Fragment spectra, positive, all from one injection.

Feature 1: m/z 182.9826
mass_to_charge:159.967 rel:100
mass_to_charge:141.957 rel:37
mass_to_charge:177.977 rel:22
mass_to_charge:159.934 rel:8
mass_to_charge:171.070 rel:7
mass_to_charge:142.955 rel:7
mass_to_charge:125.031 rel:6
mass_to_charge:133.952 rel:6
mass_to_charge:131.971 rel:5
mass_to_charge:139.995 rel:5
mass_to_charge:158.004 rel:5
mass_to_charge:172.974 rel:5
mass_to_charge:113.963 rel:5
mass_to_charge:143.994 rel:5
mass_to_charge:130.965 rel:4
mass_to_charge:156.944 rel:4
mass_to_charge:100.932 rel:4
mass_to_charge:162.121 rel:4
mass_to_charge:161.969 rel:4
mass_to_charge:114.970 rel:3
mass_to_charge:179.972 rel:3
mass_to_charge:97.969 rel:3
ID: Reads as inorganic or metal-containing ion. Estimated probability 0.80. Eluted at 0.9 min.

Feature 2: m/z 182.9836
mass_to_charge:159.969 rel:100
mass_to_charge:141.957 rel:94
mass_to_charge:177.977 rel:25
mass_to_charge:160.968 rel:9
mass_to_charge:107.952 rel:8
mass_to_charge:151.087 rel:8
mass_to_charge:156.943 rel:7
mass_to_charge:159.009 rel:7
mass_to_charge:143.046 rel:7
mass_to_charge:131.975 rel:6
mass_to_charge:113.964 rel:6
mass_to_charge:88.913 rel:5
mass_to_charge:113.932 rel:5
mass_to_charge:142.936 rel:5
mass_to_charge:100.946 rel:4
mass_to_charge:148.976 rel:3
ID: Reads as inorganic or metal-containing ion. Estimated probability 0.80. Eluted at 0.9 min.

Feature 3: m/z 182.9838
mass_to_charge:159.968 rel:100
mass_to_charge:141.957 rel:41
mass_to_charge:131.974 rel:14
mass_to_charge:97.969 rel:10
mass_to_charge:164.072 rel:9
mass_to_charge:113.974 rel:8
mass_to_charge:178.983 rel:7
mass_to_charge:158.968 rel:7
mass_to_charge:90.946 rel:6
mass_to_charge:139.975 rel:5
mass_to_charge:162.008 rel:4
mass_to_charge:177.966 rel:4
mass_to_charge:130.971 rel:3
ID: Reads as inorganic or metal-containing ion. Estimated probability 0.80. Eluted at 1.0 min.

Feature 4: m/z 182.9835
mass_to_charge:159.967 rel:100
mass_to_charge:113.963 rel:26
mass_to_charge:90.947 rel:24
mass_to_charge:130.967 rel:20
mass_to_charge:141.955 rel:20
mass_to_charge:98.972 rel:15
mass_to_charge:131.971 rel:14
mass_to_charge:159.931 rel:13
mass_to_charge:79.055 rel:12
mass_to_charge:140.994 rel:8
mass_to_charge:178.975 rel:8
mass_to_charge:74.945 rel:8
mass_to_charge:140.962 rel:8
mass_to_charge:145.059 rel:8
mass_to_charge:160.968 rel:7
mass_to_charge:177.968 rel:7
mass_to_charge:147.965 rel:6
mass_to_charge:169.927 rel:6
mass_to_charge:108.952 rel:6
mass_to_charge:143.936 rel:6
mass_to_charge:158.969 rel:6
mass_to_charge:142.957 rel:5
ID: Reads as inorganic or metal-containing ion. A better scan would help confirm this. Estimated probability 0.78. Eluted at 1.0 min.

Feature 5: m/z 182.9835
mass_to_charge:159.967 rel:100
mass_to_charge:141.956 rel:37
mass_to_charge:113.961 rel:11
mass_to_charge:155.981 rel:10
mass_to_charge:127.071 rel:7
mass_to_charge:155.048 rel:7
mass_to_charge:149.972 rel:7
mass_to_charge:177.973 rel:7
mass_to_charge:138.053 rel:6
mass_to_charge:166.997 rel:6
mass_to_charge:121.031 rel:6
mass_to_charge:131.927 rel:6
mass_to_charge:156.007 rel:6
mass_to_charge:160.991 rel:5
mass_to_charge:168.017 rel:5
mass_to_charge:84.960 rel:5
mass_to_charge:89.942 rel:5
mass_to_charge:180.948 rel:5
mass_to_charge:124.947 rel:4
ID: Reads as inorganic or metal-containing ion. A better scan would help confirm this. Estimated probability 0.78. Eluted at 1.1 min.

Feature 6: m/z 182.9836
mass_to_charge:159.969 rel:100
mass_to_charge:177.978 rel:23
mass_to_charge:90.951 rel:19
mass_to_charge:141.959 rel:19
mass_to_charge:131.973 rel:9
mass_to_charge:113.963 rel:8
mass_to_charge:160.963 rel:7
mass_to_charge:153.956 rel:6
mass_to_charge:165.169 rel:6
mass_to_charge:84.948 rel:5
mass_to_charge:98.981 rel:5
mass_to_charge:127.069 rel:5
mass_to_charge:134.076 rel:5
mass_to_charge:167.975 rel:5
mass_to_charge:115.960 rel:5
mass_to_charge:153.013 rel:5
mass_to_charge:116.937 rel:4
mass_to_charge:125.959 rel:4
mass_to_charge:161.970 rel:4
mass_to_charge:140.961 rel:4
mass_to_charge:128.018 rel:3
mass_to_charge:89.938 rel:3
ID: Reads as inorganic or metal-containing ion. Estimated probability 0.80. Eluted at 1.1 min.

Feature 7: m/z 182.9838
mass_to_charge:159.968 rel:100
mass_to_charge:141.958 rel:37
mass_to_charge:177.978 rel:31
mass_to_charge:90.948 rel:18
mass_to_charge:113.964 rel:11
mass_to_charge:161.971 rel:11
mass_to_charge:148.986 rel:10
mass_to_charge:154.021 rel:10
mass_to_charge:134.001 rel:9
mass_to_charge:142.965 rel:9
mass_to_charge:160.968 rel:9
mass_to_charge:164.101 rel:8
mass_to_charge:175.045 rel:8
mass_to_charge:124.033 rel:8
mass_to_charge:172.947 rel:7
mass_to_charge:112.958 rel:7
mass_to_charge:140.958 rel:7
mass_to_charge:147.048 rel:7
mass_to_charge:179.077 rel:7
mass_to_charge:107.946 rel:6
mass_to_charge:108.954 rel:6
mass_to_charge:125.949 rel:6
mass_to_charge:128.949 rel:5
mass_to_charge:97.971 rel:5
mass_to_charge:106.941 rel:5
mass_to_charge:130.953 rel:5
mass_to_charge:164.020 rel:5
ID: Reads as inorganic or metal-containing ion. Estimated probability 0.80. Eluted at 1.1 min.

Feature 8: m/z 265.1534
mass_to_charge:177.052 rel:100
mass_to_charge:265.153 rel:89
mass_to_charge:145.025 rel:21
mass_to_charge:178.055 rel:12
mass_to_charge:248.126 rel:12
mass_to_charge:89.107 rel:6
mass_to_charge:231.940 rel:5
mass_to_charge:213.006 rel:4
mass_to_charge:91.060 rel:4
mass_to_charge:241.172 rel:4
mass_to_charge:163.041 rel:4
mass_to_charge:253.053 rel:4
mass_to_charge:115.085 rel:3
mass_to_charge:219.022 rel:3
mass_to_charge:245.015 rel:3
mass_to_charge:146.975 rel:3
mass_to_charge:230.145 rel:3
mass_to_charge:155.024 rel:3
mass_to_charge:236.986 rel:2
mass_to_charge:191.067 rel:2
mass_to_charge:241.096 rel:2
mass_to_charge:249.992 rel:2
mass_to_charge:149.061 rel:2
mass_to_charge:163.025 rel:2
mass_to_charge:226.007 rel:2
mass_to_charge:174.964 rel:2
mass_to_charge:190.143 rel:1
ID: The ion is C14H21N2O3+. A better scan would help confirm this. Some main peaks are unassigned, so the spectrum may be mixed. Eluted at 1.4 min.

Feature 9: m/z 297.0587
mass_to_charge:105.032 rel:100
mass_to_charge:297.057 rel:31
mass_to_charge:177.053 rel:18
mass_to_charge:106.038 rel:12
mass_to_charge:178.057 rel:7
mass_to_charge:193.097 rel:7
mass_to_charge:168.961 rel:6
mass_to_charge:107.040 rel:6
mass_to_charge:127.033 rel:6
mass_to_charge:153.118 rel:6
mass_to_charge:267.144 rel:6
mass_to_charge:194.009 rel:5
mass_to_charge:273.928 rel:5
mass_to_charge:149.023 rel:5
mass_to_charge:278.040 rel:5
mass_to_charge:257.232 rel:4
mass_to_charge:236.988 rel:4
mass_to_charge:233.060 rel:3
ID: Formula candidates: C10H13F3N2O3P+ (78% of fragment height). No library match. Eluted at 1.4 min.

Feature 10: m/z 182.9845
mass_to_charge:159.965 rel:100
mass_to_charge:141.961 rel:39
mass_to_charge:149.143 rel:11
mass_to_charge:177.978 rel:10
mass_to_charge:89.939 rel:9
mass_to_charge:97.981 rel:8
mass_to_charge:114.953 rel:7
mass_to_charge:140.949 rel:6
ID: Reads as inorganic or metal-containing ion. Estimated probability 0.80. Eluted at 1.5 min.

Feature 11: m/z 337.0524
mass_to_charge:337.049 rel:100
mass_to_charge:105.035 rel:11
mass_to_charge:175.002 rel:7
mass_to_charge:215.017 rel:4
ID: C13H14NaO9+; most likely C13H14O9 as [M+Na]+. No structure assigned. Another ion of the same compound would help confirm this. Estimated probability 0.93. Eluted at 1.6 min.

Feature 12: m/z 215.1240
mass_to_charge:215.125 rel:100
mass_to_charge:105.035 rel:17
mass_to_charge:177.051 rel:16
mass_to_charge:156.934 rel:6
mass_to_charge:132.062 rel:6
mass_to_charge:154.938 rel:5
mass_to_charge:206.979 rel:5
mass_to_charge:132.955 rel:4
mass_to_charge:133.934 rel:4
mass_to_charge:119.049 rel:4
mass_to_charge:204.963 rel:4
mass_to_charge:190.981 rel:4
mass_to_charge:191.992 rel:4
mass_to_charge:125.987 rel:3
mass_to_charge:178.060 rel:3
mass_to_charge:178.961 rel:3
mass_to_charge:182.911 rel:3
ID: The ion is C9H20NaO4+. Another ion of the same compound would help confirm this. Eluted at 1.7 min.

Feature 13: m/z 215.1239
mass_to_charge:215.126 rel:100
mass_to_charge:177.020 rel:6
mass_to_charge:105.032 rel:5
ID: Tentative composition C9H20NaO4+. Another ion of the same compound would help confirm this. Eluted at 1.7 min.

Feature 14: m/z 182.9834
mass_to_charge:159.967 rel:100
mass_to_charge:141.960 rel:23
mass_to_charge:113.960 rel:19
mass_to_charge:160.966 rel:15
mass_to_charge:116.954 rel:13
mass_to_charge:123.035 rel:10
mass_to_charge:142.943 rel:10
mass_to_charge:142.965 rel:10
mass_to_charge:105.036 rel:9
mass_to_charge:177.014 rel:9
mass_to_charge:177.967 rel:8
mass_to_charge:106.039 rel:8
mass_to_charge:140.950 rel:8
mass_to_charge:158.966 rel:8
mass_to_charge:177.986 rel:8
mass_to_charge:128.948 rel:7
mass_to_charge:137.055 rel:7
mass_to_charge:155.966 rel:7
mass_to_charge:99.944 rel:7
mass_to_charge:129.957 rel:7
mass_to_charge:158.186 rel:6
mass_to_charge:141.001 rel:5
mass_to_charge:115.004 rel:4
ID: Reads as inorganic or metal-containing ion. A better scan would help confirm this. Estimated probability 0.78. Eluted at 2.0 min.

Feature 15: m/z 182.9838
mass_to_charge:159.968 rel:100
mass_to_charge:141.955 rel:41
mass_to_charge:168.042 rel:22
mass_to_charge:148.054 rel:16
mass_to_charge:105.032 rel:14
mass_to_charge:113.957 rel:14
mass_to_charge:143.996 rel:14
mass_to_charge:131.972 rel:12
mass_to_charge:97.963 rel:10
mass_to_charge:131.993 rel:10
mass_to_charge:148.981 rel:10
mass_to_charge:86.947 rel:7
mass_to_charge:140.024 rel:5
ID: Reads as inorganic or metal-containing ion. A better scan would help confirm this. Estimated probability 0.76. Eluted at 2.1 min.

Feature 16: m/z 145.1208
mass_to_charge:109.099 rel:100 ion:C8H13+
mass_to_charge:127.109 rel:14
mass_to_charge:99.117 rel:13 ion:C7H15+
ID: C8H17O2+; most likely C8H16O2 as [M+H]+. No structure assigned. A better scan would help confirm this. Estimated probability 0.74. Eluted at 2.2 min.

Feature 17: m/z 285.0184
mass_to_charge:156.010 rel:100
mass_to_charge:285.019 rel:58 ion:C10H10ClN4O2S+ precursor
mass_to_charge:108.042 rel:26
mass_to_charge:232.030 rel:6
mass_to_charge:157.013 rel:6
mass_to_charge:172.997 rel:6
mass_to_charge:92.050 rel:5 ion:C6H6N+ from *c1ccc(N)cc1
mass_to_charge:230.008 rel:5
mass_to_charge:219.899 rel:4
mass_to_charge:221.053 rel:3
ID: Likely Sulfachloropyridazine, Nc1ccc(S(=O)(=O)Nc2ccc(Cl)nn2)cc1 (C10H9ClN4O2S, [M+H]+). Estimated probability 0.89. Eluted at 2.2 min.
Candidates for C10H9ClN4O2S [M+H]+, with the chance of each: Sulfachloropyridazine, Nc1ccc(S(=O)(=O)Nc2ccc(Cl)nn2)cc1, p=89%; Sulfaclozine, Nc1ccc(S(=O)(=O)Nc2cncc(Cl)n2)cc1, p=4%; something else, p=7%

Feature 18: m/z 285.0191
mass_to_charge:156.011 rel:100 ion:C6H6NO2S+ from *S(=O)(=O)c1ccc(N)cc1
mass_to_charge:285.019 rel:98 ion:C10H10ClN4O2S+ precursor
mass_to_charge:108.045 rel:18 ion:C6H6NO+
mass_to_charge:80.053 rel:4
mass_to_charge:157.010 rel:4
mass_to_charge:263.044 rel:4
mass_to_charge:130.014 rel:3
mass_to_charge:223.015 rel:2
mass_to_charge:226.890 rel:2
mass_to_charge:197.008 rel:2
mass_to_charge:234.907 rel:2
mass_to_charge:252.021 rel:2
mass_to_charge:158.004 rel:2
mass_to_charge:92.048 rel:2
mass_to_charge:203.031 rel:2
mass_to_charge:239.932 rel:2
mass_to_charge:123.110 rel:2
mass_to_charge:191.957 rel:2
mass_to_charge:245.018 rel:1
mass_to_charge:202.041 rel:1
mass_to_charge:245.047 rel:1
mass_to_charge:262.047 rel:1
ID: Likely Sulfachloropyridazine, Nc1ccc(S(=O)(=O)Nc2ccc(Cl)nn2)cc1 (C10H9ClN4O2S, [M+H]+). Class: Benzene and substituted derivatives. Estimated probability 0.89. Eluted at 2.2 min.
Candidates for C10H9ClN4O2S [M+H]+, with the chance of each: Sulfachloropyridazine, Nc1ccc(S(=O)(=O)Nc2ccc(Cl)nn2)cc1, p=89%; Sulfaclozine, Nc1ccc(S(=O)(=O)Nc2cncc(Cl)n2)cc1, p=4%; something else, p=7%

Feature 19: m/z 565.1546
mass_to_charge:565.154 rel:100 ion:C26H29O14+ precursor
mass_to_charge:313.068 rel:74 ion:C17H13O6+
mass_to_charge:433.109 rel:60 ion:C21H21O10+
mass_to_charge:283.060 rel:35 ion:C16H11O5+
mass_to_charge:415.105 rel:35 ion:C14H23O14+
mass_to_charge:337.067 rel:31 ion:C19H13O6+
mass_to_charge:323.091 rel:22 ion:C19H15O5+
mass_to_charge:284.068 rel:19
mass_to_charge:397.097 rel:14 ion:C14H21O13+
mass_to_charge:314.072 rel:14
mass_to_charge:416.100 rel:12
mass_to_charge:433.063 rel:11 ion:C16H17O14+
mass_to_charge:295.056 rel:8
mass_to_charge:343.070 rel:8
mass_to_charge:434.112 rel:8
mass_to_charge:285.066 rel:8
mass_to_charge:263.069 rel:7 ion:C17H11O3+
mass_to_charge:340.969 rel:7
mass_to_charge:309.074 rel:6 ion:C18H13O5+
mass_to_charge:500.010 rel:6
mass_to_charge:256.076 rel:6
mass_to_charge:367.088 rel:6 ion:C13H19O12+
mass_to_charge:346.934 rel:6
mass_to_charge:371.172 rel:6
mass_to_charge:117.033 rel:5 ion:C8H5O+
mass_to_charge:301.070 rel:5 ion:C16H13O6+
mass_to_charge:435.118 rel:5
mass_to_charge:243.029 rel:5 ion:C13H7O5+
ID: [M+H]+ of C26H28O14; a weak lead is O=c1cc(-c2ccc(O)cc2)oc2c(C3OC(CO)C(O)C(O)C3OC3OC(CO)C(O)C3O)c(O)cc(O)c12 or something close to it. Estimated probability 0.52. Eluted at 2.3 min.
Candidates for C26H28O14 [M+H]+, with the chance of each: Isovitexin 2''-O-arabinoside, O=c1cc(-c2ccc(O)cc2)oc2cc(O)c(C3OC(CO)C(O)C(O)C3OC3OCC(O)C(O)C3O)c(O)c12, p=10%; O=c1cc(-c2ccc(O)cc2)oc2c(C3OC(CO)C(O)C(O)C3OC3OCC(O)C(O)C3O)c(O)cc(O)c12, p=6%; O=c1cc(-c2ccc(O)cc2)oc2c(C3OC(CO)C(O)C(O)C3OC3OC(CO)C(O)C3O)c(O)cc(O)c12, p=4%; something else, p=80%

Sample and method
Organism: Citrus sinensis
Mass spectrometer: maXis 4G
This injection: material: leaf; extract: ethanol (100%)
Study: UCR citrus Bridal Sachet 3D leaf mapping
